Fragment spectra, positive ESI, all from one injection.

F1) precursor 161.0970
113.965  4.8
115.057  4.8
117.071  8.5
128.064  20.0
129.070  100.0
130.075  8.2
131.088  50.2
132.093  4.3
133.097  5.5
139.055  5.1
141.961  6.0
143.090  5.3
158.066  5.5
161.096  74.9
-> Likely formula C11H12O ([M+H]+, ion C11H13O+). This scan alone may not settle the call. Estimated probability 0.77. It comes off at 2.6 min.
Peak assignments: 117.071 = C9H9+ (loss of C2H4O); 129.070 = C10H9+ (loss of CH4O); 161.096 = precursor
Ranked candidates for C11H12O [M+H]+: 1-methoxy-6-methyl-1H-indene, COC1C=Cc2ccc(C)cc21, p=0.13; 2-(2,3-dihydro-1H-inden-4-yl)oxirane, c1cc2c(c(C3CO3)c1)CCC2, p=0.03; none of these, p=0.84

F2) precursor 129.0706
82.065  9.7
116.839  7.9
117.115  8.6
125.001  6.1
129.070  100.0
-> Best ion formula, uncertain: C10H9+. This scan alone may not settle the call. It comes off at 2.6 min.

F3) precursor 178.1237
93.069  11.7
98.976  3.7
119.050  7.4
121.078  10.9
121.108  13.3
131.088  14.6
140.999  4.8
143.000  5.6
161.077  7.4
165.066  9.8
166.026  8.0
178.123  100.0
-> Best ion formula, uncertain: C11H16NO+. This scan alone may not settle the call. It comes off at 2.7 min.

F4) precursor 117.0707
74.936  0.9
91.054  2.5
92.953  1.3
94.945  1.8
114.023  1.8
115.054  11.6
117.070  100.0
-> Ion formula C9H9+; adduct and structure open. It comes off at 2.7 min.

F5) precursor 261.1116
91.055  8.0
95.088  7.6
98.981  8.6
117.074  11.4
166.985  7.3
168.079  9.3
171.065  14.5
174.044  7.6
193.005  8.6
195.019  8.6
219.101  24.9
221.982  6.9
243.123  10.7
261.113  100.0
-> Best ion formula, uncertain: C15H17O4+. It comes off at 2.9 min.

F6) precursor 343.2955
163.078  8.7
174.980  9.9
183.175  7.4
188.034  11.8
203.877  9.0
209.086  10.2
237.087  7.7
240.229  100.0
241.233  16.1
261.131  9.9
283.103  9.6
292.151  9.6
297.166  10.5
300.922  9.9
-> Best ion formula, uncertain: C19H39N2O3+. Much of the strong signal is not assigned to this ion. It comes off at 3.1 min.

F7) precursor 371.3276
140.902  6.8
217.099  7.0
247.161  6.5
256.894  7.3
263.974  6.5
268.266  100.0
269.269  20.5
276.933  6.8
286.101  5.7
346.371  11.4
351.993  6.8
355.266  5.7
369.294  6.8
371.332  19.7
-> Best ion formula, uncertain: C21H43N2O3+. This scan alone may not settle the call. It comes off at 3.6 min.

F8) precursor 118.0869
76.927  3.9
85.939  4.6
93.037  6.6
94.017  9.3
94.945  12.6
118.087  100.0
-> Best ion formula, uncertain: C5H12NO2+. This scan alone may not settle the call. It comes off at 3.9 min.

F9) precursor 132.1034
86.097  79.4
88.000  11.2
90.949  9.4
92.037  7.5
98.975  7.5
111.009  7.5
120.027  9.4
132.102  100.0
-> Precursor loses CH2O2 to 86.097. No confident formula. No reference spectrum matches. It comes off at 4.0 min.

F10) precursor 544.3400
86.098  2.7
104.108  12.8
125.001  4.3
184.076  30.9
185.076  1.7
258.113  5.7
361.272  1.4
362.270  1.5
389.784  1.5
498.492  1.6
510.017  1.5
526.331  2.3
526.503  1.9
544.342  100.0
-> A weak lead: LPC 20:4, C28H50NO7P, [M+H]+. Estimated probability 0.70. It comes off at 4.2 min.
Peak assignments: 104.108 = C5H14NO+; 184.076 = C12H10NO+; 258.113 = C15H16NO3+; 361.272 = C23H37O3+; 362.270 = C22H36NO3+; 526.331 = C28H49NO6P+ (loss of H2O); 544.342 = precursor

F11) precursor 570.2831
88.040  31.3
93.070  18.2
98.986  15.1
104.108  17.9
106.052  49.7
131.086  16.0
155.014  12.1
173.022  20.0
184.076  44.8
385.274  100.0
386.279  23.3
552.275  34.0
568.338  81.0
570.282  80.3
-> A weak lead: LPS 22:6, C28H44NO9P, [M+H]+. Estimated probability 0.65. It comes off at 4.2 min.
Peak assignments: 88.040 = C3H6NO2+; 93.070 = C7H9+; 184.076 = C12H10NO+; 385.274 = C25H37O3+; 570.282 = precursor

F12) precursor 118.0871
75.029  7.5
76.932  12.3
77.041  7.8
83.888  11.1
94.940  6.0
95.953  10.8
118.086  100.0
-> Best ion formula, uncertain: C5H12NO2+. This scan alone may not settle the call. It comes off at 4.4 min.

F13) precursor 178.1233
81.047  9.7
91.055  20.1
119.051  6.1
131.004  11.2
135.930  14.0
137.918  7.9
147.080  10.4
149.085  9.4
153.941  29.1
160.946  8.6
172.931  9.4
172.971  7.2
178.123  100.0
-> Best ion formula, uncertain: C11H16NO+. This scan alone may not settle the call. It comes off at 4.5 min.

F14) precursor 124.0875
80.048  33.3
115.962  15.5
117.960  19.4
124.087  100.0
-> Best ion formula, uncertain: C6H10N3+. This scan alone may not settle the call. It comes off at 4.5 min.

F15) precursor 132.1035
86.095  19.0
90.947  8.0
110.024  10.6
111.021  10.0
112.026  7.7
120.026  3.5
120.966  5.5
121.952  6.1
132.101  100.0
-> No confident formula. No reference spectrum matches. It comes off at 4.6 min.

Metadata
Mass spectrometer: maXis
Sample metadata: run type: pooled QC
Data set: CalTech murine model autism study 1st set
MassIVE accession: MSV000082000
